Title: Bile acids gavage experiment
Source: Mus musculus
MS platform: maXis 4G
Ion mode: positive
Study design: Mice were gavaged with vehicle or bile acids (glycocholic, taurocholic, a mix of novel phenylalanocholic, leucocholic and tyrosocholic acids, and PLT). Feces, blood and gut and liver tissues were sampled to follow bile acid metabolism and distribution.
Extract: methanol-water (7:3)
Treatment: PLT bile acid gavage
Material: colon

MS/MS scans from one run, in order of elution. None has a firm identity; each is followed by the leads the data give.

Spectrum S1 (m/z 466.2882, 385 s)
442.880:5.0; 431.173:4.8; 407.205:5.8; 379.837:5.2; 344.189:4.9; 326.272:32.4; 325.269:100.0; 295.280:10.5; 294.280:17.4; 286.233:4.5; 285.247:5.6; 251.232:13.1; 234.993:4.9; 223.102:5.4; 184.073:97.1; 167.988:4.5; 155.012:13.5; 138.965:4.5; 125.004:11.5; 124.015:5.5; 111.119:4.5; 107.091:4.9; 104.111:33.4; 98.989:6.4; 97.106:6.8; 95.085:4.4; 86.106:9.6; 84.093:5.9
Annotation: The ion is C22H45NO7P+.

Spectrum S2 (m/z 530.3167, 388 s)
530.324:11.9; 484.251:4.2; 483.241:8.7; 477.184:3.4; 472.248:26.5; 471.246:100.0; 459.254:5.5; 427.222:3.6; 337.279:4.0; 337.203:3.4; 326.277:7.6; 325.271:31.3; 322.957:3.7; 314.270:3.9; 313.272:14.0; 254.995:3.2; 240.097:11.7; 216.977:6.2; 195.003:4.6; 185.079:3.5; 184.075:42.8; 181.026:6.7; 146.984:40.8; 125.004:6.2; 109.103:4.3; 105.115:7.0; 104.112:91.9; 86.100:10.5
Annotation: A weak lead: LPC 17:1, C25H50NO7P, [M+Na]+. Confidence 0.55.
Peaks:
  146.984 C4H4O4P+
  184.075 C12H10NO+
  195.003 C3H9NaO6P+
  313.272 C19H37O3+
  325.271 C18H38NaO3+
  471.246 C22H41NaO7P+ (C3H9N lost)
  530.324 precursor

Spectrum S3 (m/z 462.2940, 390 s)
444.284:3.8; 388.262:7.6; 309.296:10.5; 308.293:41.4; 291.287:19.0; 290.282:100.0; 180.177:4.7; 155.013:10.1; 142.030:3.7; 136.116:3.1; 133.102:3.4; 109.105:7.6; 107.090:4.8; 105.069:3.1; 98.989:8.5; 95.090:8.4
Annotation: Best ion formula, uncertain: C23H45NO6P+. A better scan would help confirm this.

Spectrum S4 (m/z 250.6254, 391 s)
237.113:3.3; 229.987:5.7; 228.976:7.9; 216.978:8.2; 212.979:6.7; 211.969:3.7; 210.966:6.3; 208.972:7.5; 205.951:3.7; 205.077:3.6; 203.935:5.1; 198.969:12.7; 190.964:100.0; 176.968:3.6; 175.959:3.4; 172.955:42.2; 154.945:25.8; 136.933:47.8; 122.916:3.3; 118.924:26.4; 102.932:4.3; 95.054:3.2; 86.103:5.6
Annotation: Likely inorganic or metal-containing ion. Confidence 0.80.

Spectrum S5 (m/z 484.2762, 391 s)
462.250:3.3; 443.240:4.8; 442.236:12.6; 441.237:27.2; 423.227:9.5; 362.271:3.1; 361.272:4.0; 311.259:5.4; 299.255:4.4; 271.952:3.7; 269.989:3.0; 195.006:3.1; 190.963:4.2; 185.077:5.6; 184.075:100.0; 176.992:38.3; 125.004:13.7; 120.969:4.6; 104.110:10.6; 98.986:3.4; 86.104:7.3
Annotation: The ion is C23H44NNaO6P+. A better scan would help confirm this. Confidence 0.95.
Peaks:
  120.969 C2H2O4P+
  176.992 C3H7NaO5P+
  184.075 C12H10NO+
  311.259 C19H35O3+
  361.272 C21H38NaO3+
  423.227 C21H37NaO5P+ (C2H7NO lost)
  441.237 C21H39NaO6P+ (C2H5N lost)

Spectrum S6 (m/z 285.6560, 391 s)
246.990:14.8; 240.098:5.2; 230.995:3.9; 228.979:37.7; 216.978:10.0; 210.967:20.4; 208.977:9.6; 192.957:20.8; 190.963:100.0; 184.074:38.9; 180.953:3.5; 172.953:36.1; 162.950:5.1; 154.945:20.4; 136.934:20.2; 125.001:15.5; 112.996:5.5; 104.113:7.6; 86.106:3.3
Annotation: Likely inorganic or metal-containing ion. Confidence 0.80.

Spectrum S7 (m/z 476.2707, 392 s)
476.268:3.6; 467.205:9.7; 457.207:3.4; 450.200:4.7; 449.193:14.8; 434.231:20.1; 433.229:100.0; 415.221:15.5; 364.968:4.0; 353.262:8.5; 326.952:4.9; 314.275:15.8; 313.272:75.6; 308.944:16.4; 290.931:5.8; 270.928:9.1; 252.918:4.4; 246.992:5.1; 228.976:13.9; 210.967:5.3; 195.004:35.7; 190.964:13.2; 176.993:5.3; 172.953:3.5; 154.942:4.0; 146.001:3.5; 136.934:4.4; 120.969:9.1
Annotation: A weak lead: LPE 16:0, C21H44NO7P, [M+Na]+.

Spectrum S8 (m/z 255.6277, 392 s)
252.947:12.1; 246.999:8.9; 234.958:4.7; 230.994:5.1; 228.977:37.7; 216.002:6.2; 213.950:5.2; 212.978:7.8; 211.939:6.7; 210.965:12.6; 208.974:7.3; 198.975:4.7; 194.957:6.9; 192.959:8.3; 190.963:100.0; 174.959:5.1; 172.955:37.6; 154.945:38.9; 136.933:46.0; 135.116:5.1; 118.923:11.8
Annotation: Likely inorganic or metal-containing ion. Confidence 0.80.

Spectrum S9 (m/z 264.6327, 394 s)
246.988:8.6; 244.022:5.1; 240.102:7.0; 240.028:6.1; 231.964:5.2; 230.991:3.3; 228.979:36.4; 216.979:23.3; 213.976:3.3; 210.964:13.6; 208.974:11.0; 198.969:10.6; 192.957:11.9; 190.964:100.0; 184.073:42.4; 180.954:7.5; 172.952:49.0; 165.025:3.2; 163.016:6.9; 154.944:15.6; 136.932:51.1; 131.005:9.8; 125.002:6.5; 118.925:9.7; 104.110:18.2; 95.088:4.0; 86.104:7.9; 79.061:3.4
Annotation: Likely inorganic or metal-containing ion. Confidence 0.80.

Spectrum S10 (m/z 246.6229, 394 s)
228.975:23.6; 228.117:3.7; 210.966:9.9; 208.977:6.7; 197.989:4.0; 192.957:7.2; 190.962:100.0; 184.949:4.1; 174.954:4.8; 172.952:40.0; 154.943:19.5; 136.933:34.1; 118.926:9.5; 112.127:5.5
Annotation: Likely inorganic or metal-containing ion. Confidence 0.80.

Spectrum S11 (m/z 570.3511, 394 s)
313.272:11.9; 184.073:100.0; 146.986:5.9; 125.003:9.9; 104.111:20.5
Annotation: Likely formula C30H52NO7P ([M+H]+, ion C30H53NO7P+). Likely class: Glycerophospholipids. Confidence 0.90.
Peaks:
  184.073 C5H15NO4P+
  313.272 C19H37O3+

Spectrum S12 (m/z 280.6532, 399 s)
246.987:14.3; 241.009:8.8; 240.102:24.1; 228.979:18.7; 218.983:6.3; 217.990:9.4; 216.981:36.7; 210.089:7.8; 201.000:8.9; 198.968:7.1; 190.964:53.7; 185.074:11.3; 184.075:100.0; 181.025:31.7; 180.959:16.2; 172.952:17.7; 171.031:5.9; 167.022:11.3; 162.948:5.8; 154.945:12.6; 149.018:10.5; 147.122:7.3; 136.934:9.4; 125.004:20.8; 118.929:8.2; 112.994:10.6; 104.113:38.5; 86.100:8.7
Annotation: Likely inorganic or metal-containing ion. A better scan would help confirm this. Confidence 0.78.

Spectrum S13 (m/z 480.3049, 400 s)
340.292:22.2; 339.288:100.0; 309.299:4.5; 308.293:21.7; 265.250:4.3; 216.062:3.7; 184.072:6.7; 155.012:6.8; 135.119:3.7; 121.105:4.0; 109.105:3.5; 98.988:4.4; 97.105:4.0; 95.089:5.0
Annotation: The ion is C23H47NO7P+. Likely class: Glycerophospholipids. A better scan would help confirm this. Confidence 0.98.
Peaks:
  184.072 C5H15NO4P+
  339.288 C21H39O3+

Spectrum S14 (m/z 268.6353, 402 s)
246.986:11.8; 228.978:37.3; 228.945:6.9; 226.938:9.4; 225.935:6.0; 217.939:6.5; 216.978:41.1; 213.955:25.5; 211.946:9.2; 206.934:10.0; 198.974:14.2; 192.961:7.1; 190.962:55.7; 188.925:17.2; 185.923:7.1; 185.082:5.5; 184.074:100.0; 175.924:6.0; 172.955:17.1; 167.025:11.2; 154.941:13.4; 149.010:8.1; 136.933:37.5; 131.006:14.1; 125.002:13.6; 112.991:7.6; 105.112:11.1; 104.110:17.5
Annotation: Likely inorganic or metal-containing ion. A better scan would help confirm this. Confidence 0.73.

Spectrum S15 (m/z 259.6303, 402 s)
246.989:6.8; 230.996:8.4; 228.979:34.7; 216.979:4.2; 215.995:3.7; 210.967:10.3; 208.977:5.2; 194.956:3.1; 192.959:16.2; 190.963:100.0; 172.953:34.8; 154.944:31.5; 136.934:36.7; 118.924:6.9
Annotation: Likely inorganic or metal-containing ion. Confidence 0.80.

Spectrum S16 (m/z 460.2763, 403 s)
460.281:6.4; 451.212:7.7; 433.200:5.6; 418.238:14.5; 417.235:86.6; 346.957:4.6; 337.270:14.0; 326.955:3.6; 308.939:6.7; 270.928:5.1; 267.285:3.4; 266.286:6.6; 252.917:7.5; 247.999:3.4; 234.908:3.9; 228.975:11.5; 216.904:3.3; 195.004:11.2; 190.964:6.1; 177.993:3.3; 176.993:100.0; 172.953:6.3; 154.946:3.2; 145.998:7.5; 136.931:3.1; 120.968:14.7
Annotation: The ion is C21H44NNaO6P+. A better scan would help confirm this.

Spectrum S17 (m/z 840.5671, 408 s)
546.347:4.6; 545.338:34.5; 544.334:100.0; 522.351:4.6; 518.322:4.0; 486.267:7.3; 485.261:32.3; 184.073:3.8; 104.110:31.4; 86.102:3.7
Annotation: A weak lead: PC 36:2;O2, C44H84NO10P, [M+Na]+. Another ion of the same compound would help confirm this. Confidence 0.64.
Peaks:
  522.351 C24H54NNaO7P+

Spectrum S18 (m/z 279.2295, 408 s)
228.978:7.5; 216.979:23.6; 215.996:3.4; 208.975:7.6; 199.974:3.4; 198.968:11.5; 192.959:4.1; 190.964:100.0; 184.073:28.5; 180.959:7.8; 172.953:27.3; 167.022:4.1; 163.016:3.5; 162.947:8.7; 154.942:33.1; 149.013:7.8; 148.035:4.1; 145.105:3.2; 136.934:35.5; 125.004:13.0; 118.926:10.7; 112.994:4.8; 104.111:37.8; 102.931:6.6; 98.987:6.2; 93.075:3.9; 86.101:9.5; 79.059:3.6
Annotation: The ion is C18H31O2+. A better scan would help confirm this. Much of the strong signal is not assigned to this ion.

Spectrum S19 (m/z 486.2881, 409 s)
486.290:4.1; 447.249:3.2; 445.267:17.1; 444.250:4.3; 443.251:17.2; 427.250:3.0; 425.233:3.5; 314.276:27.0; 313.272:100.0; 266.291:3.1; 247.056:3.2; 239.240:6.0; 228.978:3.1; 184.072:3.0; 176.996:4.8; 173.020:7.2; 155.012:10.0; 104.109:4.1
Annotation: A weak lead: LPG 16:0, C22H45O9P, [M+H]+. The selected precursor is its M+1 isotope peak. Confidence 0.63.
